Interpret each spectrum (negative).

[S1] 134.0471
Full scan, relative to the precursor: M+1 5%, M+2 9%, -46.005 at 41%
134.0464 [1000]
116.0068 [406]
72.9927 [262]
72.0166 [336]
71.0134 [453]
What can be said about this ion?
Ion formula C5H4N5-; adduct and structure open. A better scan would help confirm this. Some main peaks are unassigned, so the spectrum may be mixed. Observed at 400 s. Energy setting: 35.

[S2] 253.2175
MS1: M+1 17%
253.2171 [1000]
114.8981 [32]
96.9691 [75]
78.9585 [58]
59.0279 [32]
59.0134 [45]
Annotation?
Tentative composition C16H29O2-. Observed at 401 s. Energy setting: 35.

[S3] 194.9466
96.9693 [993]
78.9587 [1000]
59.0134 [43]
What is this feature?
Likely salt cluster ion: C2H5O6PK-. Observed at 401 s. Energy setting: 35.

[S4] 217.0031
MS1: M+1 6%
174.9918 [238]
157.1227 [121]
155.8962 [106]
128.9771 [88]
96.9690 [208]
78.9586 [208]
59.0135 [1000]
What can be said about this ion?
Likely inorganic or metal-containing ion. A better scan would help confirm this. Observed at 401 s. Energy setting: 35.

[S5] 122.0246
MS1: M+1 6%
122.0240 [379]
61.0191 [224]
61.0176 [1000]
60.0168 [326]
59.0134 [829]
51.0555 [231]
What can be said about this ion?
Ion formula C6H4NO2-; adduct and structure open. A better scan would help confirm this. Observed at 402 s. Energy setting: 35.

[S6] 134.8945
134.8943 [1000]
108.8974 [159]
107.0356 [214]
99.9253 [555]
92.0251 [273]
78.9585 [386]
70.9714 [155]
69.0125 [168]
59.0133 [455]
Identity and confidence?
Likely inorganic or metal-containing ion. A better scan would help confirm this. The spectrum may be mixed. Observed at 403 s. Energy setting: 35.

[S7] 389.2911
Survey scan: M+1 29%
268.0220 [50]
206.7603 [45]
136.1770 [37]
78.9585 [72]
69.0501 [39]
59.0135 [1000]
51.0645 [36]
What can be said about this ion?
Tentative composition C21H41O6-. Observed at 403 s. Energy setting: 35.
Annotated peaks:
  m/z 59.0135 C2H3O2-

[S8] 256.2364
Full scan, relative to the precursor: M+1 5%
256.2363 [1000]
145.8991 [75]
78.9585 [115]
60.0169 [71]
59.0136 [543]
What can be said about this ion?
C16H31O2-; most likely C16H32O2 as [M-H]-. No structure assigned. What was isolated is the M+1 isotope of that ion. Observed at 403 s. Energy setting: 35.

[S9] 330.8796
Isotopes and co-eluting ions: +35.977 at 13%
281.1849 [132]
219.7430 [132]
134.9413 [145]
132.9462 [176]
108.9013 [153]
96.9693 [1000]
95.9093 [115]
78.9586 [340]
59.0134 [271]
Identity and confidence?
Likely inorganic or metal-containing ion. Observed at 403 s. Energy setting: 35.

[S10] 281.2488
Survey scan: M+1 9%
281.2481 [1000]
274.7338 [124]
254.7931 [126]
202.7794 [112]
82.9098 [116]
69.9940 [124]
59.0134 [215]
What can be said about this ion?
Tentative composition C18H33O2-. Observed at 403 s. Energy setting: 35.

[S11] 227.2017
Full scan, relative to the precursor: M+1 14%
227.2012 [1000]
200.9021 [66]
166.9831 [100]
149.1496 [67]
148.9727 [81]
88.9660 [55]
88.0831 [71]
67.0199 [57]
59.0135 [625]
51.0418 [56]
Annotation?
C14H27O2-; most likely C14H28O2 as [M-H]-. No structure assigned. Class: Fatty Acyls. A better scan would help confirm this. Observed at 404 s. Energy setting: 35.
Ranked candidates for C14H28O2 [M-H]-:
  0.26 Myristic acid, CCCCCCCCCCCCCC(=O)O
  0.11 Dodecyl acetate, CCCCCCCCCCCCOC(C)=O
  0.63 none of these
Annotated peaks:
  m/z 227.2012 precursor
  m/z 59.0135 C2H3O2-

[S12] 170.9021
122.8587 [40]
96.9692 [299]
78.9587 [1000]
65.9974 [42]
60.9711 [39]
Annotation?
Likely inorganic or metal-containing ion. The spectrum may be mixed. Observed at 405 s. Energy setting: 35.

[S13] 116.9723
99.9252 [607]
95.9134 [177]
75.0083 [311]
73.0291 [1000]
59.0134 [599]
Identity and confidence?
No confident match or formula. The spectrum may be mixed. Observed at 405 s. Energy setting: 35.

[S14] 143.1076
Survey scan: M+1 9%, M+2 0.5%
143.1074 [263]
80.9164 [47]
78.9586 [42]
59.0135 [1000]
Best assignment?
C8H15O2-; most likely C8H16O2 as [M-H]-. No structure assigned. Observed at 405 s. Energy setting: 35.
Ranked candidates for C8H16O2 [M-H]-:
  0.09 octanoate, CCCCCCCC(=O)O
  0.06 Hexyl acetate, CCCCCCOC(C)=O
  0.03 3,3-dimethylhexanoic acid, CCCC(C)(C)CC(=O)O
  0.03 oct-4-ene-1,2-diol, CCCC=CCC(O)CO
  0.03 3,5-dimethylhexanoic acid, CC(C)CC(C)CC(=O)O
  0.76 none of these
Annotated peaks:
  m/z 143.1074 precursor
  m/z 59.0135 C2H3O2- (loss of C6H12)

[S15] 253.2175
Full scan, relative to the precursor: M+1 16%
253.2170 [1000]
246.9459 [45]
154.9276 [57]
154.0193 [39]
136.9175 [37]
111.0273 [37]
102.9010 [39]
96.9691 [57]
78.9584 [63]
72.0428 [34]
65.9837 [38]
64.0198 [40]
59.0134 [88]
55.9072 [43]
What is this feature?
Tentative composition C16H29O2-. Observed at 406 s. Energy setting: 35.

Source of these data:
Organism: Vibrio cholerae
MS platform: Thermo Fusion Orbitrap
Study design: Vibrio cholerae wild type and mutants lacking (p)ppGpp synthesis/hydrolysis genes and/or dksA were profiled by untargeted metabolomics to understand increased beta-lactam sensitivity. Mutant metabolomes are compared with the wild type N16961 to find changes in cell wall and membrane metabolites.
Strain: N16961 background
Method: hilic neg
Material: bacterial cells
Run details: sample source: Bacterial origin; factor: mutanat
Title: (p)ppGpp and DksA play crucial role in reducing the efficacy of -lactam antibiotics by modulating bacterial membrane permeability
